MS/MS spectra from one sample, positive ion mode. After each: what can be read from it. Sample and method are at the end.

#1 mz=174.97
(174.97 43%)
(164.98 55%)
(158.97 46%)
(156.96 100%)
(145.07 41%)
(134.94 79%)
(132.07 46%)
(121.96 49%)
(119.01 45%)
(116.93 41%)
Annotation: Reads as inorganic or metal-containing ion. RT 331 s.

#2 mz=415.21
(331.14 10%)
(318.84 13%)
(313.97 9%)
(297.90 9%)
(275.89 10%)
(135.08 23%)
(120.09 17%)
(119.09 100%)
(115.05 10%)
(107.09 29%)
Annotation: Best ion formula, uncertain: C24H31O6+. RT 331 s.

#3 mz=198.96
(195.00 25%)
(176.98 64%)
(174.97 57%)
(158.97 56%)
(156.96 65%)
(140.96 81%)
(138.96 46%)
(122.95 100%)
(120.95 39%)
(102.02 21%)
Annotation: Reads as inorganic or metal-containing ion. RT 332 s.

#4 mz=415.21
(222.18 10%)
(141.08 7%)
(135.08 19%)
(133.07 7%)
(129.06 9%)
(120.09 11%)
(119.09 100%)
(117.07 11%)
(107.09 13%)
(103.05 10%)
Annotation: Best ion formula, uncertain: C24H31O6+. RT 333 s.

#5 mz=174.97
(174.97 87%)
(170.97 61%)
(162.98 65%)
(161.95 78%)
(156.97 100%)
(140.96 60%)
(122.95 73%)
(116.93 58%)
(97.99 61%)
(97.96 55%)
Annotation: Reads as inorganic or metal-containing ion. RT 342 s.

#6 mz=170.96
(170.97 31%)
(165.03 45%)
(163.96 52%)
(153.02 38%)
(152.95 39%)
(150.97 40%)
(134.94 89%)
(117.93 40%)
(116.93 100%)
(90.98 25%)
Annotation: Reads as inorganic or metal-containing ion. RT 343 s.

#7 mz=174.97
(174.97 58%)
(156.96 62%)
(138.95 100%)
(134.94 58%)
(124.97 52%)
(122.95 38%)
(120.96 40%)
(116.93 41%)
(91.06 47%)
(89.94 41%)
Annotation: Reads as inorganic or metal-containing ion. RT 345 s.

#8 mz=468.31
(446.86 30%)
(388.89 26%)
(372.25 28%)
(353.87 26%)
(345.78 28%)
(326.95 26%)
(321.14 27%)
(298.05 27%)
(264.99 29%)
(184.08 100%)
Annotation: Best ion formula, uncertain: C22H47NO7P+. RT 345 s.

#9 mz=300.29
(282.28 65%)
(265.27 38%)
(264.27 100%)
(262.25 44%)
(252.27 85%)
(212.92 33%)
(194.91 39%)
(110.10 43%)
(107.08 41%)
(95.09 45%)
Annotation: Best ion formula, uncertain: C18H38NO2+. RT 351 s.

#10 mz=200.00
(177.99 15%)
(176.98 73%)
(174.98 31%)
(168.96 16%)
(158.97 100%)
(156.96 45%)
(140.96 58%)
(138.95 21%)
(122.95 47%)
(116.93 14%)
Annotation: Reads as inorganic or metal-containing ion. RT 355 s.

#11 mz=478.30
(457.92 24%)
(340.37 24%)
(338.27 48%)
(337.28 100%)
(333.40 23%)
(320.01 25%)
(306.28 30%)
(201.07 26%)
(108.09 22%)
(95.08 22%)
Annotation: Best ion formula, uncertain: C23H45NO7P+. RT 360 s.

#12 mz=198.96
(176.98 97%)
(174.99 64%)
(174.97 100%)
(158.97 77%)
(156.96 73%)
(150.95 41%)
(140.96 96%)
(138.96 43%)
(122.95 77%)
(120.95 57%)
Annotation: Reads as inorganic or metal-containing ion. RT 361 s.

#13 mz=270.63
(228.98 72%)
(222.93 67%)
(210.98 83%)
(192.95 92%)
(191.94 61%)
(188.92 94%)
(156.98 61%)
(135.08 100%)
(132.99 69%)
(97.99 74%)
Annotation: Reads as inorganic or metal-containing ion. RT 362 s.

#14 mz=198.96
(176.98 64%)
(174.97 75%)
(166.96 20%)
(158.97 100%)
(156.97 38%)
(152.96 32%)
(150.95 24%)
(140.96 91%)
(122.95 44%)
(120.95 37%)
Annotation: Reads as inorganic or metal-containing ion. This scan alone may not settle the call. RT 364 s.

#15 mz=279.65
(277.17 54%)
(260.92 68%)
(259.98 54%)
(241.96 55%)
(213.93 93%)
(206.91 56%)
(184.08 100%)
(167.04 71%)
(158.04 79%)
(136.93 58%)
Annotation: Reads as inorganic or metal-containing ion. RT 365 s.

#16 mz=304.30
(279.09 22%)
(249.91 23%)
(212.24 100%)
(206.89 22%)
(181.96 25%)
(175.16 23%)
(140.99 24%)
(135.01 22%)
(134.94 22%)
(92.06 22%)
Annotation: Best ion formula, uncertain: C21H38N+. This scan alone may not settle the call. RT 366 s.

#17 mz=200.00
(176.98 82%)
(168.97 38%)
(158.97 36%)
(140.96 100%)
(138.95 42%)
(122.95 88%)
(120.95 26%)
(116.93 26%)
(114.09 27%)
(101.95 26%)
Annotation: Reads as inorganic or metal-containing ion. RT 368 s.

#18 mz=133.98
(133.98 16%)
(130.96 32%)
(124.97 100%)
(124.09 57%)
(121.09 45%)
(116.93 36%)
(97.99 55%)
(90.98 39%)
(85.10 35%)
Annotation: Reads as inorganic or metal-containing ion. This scan alone may not settle the call. RT 368 s.

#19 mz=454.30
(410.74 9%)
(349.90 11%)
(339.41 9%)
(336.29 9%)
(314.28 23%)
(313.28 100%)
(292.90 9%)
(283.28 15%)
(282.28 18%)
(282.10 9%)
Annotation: Best ion formula, uncertain: C21H45NO7P+. RT 372 s.

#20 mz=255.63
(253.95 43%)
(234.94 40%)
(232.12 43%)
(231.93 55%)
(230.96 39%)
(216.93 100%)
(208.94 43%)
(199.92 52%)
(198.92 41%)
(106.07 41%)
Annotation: Reads as inorganic or metal-containing ion. RT 372 s.

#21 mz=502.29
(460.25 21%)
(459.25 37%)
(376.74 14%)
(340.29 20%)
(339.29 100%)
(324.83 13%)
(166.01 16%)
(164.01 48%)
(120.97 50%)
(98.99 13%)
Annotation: A weak lead: LPE 18:1, C23H46NO7P, [M+Na]+. RT 374 s.

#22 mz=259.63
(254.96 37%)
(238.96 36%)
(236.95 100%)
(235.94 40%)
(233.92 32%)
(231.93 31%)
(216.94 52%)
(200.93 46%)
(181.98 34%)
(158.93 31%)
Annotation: Reads as inorganic or metal-containing ion. RT 375 s.

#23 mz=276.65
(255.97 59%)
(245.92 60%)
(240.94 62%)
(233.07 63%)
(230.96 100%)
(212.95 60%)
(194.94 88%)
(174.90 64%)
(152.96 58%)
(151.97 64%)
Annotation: Reads as inorganic or metal-containing ion. RT 378 s.

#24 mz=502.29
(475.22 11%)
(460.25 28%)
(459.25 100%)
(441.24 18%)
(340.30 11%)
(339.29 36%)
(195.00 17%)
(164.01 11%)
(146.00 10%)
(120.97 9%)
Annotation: Ion formula C23H46NNaO7P+; adduct and structure open. RT 379 s.

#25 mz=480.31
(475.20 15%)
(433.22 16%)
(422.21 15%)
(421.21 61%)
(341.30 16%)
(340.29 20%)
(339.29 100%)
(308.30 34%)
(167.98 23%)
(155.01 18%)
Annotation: Ion formula C23H47NO7P+; adduct and structure open. This scan alone may not settle the call. RT 381 s.

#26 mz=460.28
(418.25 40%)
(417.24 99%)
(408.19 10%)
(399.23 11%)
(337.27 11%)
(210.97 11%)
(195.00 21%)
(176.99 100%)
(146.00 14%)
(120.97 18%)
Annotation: Likely the lipid LPE O-16:1 (C21H44NO6P, [M+Na]+). RT 381 s.

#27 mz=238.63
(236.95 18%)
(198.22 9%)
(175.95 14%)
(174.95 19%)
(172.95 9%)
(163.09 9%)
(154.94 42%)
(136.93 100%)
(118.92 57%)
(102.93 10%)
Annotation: Reads as inorganic or metal-containing ion. RT 381 s.

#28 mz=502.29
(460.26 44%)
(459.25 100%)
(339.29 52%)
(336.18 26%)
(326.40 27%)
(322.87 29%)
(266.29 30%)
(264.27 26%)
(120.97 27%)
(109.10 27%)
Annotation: Best ion formula, uncertain: C23H46NNaO7P+. This scan alone may not settle the call. RT 381 s.

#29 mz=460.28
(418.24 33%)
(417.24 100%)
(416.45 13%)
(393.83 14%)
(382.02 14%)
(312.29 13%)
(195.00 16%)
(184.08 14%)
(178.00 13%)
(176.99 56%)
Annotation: Likely the lipid LPE O-16:1 (C21H44NO6P, [M+Na]+). RT 382 s.

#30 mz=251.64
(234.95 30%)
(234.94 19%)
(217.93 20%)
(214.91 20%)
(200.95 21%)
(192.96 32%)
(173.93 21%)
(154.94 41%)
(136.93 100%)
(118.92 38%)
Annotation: Reads as inorganic or metal-containing ion. RT 388 s.

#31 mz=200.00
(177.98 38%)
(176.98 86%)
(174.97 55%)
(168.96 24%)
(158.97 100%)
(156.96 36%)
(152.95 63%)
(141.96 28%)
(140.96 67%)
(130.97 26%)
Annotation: Reads as inorganic or metal-containing ion. RT 402 s.

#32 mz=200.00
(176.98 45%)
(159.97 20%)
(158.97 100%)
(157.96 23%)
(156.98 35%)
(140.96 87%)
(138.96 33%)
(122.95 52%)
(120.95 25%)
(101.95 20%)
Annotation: Reads as inorganic or metal-containing ion. RT 408 s.

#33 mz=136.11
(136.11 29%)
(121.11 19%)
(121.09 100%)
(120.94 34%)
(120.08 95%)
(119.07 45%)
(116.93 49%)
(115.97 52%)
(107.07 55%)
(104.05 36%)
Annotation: Ion formula C9H14N+; adduct and structure open. RT 411 s.

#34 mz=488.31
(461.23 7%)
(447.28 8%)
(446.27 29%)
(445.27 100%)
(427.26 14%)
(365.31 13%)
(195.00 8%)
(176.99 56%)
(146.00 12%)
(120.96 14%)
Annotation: Ion formula C23H48NNaO6P+; adduct and structure open. RT 416 s.

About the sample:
Organism: Homo sapiens
Mass spectrometer: maXis
Clinical group: cystic fibrosis
Method: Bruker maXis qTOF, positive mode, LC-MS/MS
Extract: ethyl acetate then methanol
Material: sputum
Study: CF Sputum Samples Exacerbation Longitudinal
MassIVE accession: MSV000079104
